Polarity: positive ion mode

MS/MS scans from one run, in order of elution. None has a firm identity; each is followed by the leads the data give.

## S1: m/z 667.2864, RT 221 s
mz:70.0655 ab:6 C4H8N+ | mz:72.0813 ab:3 | mz:86.0968 ab:3 | mz:145.0285 ab:28 C9H5O2+ | mz:149.0599 ab:10 C9H9O2+ | mz:177.0549 ab:100 C10H9O3+ | mz:178.0586 ab:3 | mz:181.0867 ab:7 C10H13O3+ | mz:201.0552 ab:9 C12H9O3+ | mz:209.0812 ab:22 C11H13O4+
Best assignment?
Best ion formula, uncertain: C35H43N2O11+. (p = 0.75)

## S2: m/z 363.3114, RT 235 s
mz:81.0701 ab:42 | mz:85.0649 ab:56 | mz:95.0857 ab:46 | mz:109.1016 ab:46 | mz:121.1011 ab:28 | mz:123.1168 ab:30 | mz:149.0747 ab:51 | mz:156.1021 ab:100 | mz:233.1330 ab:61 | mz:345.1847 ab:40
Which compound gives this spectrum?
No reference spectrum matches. No confident formula. Small ions: 156.1021 C8H14NO2+, 123.1168 C9H15+, 121.1011 C9H13+, 109.1016 C8H13+, 95.0857 C7H11+, 85.0649 C5H9O+, 81.0701 C6H9+.

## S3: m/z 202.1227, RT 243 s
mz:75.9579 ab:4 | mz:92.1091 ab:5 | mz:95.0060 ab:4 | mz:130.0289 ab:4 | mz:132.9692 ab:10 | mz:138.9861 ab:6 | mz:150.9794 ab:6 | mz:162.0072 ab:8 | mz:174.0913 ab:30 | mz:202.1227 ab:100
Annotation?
C13H16NO+; most likely C13H15NO as [M+H]+. No structure assigned.

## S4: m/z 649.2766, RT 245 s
mz:167.0705 ab:37 C9H11O3+ | mz:177.0551 ab:43 C10H9O3+ | mz:201.0548 ab:86 C12H9O3+ | mz:213.0546 ab:30 C13H9O3+ | mz:231.0660 ab:20 C13H11O4+ | mz:303.0650 ab:27 C19H11O4+ | mz:335.0917 ab:90 C20H15O5+ | mz:355.1184 ab:25 C20H19O6+ | mz:367.1182 ab:100 C21H19O6+ | mz:368.1222 ab:17
What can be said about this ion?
C35H41N2O10+; most likely C35H40N2O10 as [M+H]+. No structure assigned. (p = 0.85).
Structure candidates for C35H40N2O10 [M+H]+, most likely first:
- 10% COc1cc(C=CC(=O)NCCCCNC(=O)C=Cc2cc(OC)c3c(c2)C(CO)C(c2cc(OC)c(O)c(OC)c2)O3)ccc1O (in silico)
- 90% none of these

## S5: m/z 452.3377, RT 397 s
mz:90.9768 ab:5 | mz:109.1014 ab:5 C8H13+ | mz:115.0365 ab:18 | mz:135.1169 ab:5 C10H15+ | mz:147.1162 ab:6 C11H15+ | mz:189.1648 ab:5 C14H21+ | mz:215.1800 ab:6 C16H23+ | mz:339.2698 ab:11 C24H35O+ | mz:357.2793 ab:100 C24H37O2+ | mz:358.2846 ab:11
Best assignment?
Tentatively CC(=O)OC1CC2CC(O)CCC2(C)C2CCC3(C)C(C(C)CCC(=O)O)CCC3C12 or a related isomer (C26H42O5, [M+NH4]+). Class: Steroids and steroid derivatives. (p = 0.51).
Structure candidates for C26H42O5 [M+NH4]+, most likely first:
- 25% CC(=O)OC1CCC2(C)C(CCC3C2CC(O)C2(C)C(C(C)CCC(=O)O)CCC32)C1
- 13% CC(=O)OC1CCC2(C)C(C1)CC(O)C1C2CCC2(C)C(C(C)CCC(=O)O)CCC12
- 13% CC(=O)OC1CC2CC(O)CCC2(C)C2CCC3(C)C(C(C)CCC(=O)O)CCC3C12
- 7% CC(=O)OC1CC2C(CCC3CC(O)CCC32C)C2CCC(C(C)CCC(=O)O)C12C
- 42% none of these

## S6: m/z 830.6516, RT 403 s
mz:135.1169 ab:4 C10H15+ | mz:161.1325 ab:2 | mz:215.1798 ab:5 C16H23+ | mz:229.1951 ab:2 | mz:235.1700 ab:6 C15H23O2+ | mz:321.2580 ab:2 | mz:339.2707 ab:8 | mz:371.2949 ab:100 C25H39O2+ | mz:372.2991 ab:11 | mz:389.3058 ab:13 C25H41O3+
What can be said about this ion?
Best ion formula, uncertain: C50H88NO8+. (p = 0.65)

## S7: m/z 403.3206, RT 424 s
mz:81.0702 ab:23 C6H9+ | mz:95.0856 ab:29 C7H11+ | mz:109.1014 ab:22 C8H13+ | mz:135.1169 ab:34 C10H15+ | mz:161.1329 ab:22 C12H17+ | mz:175.1480 ab:20 C13H19+ | mz:215.1800 ab:26 C16H23+ | mz:321.2573 ab:19 C24H33+ | mz:339.2691 ab:21 C24H35O+ | mz:385.3098 ab:100 C26H41O2+
Best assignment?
Tentatively CCOC(=O)CCC(C)C1CCC2C3CC(O)C4CC(O)CCC4(C)C3CCC12C or a related isomer (C26H44O4, [M+H-H2O]+). Class: Steroids and steroid derivatives. (p = 0.52).
Structure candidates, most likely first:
- 42% CCOC(=O)CCC(C)C1CCC2C3CC(O)C4CC(O)CCC4(C)C3CCC12C as [M+H-H2O]+
- 16% CCOC(=O)CCC(C)C1CCC2C3CC=C4CC(O)CCC4(C)C3CCC12C as [M+H]+
- 12% CCOC(=O)CCC(C)C1CCC2C3C(O)CC4CC(O)CCC4(C)C3CCC12C as [M+H-H2O]+
- 6% CCOC(=O)CCC(C)C1CCC2C3CCC4CC(O)CCC4(C)C3CC(O)C12C as [M+H-H2O]+
- 24% none of these

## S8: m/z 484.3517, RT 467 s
mz:90.9766 ab:6 | mz:297.9285 ab:6 | mz:321.2766 ab:61 C19H38NaO2+ | mz:334.0021 ab:5 | mz:337.7957 ab:7 | mz:484.3508 ab:100 precursor
Best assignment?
Best ion formula, uncertain: C27H47N3NaO3+. (p = 0.51)
